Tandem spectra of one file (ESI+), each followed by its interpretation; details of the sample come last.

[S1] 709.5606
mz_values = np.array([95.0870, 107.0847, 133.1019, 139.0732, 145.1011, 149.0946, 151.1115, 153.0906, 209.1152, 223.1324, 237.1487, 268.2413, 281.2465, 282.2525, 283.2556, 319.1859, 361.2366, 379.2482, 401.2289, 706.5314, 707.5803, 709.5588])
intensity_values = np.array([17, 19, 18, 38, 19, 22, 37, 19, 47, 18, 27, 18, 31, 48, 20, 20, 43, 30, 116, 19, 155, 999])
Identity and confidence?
Small ions: 145.1011 C11H13+, 133.1019 C10H13+. tR 9.8 min.

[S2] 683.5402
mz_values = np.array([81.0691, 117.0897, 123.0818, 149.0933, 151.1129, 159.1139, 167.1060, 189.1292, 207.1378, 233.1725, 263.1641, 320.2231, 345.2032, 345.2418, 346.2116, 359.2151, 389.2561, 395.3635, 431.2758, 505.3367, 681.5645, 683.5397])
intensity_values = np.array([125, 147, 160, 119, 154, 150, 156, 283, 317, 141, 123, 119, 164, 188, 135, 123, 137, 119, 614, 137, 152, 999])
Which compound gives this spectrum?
Small ions: 151.1129 C10H15O+, 81.0691 C6H9+. tR 9.7 min.

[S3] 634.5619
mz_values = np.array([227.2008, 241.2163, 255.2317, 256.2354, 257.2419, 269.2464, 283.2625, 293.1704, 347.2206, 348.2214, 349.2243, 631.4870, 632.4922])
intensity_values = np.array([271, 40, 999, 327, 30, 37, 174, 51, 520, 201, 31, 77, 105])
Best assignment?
Tentative composition C36H76NO7+. tR 9.8 min.
Peak formulas, by exact mass: 283.2625 C18H35O2+; 255.2317 C16H31O2+; 227.2008 C14H27O2+
Structure candidates for C36H72O7 [M+NH4]+, most likely first: CCCCCCCCCCCCCC(=O)OCCOCCOCCOCCOCCOCCCCCCCCCCCC (in silico) (0.15); none of these (0.85)

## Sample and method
Species: Homo sapiens
Acquired on: maXis
Method: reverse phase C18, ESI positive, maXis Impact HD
Clinical group: transplant recipients, chronic illness
Material: hand skin swab
Side: Right
Extract: methanol 100%
Treatment: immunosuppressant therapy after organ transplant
Time: clinic visit
Study: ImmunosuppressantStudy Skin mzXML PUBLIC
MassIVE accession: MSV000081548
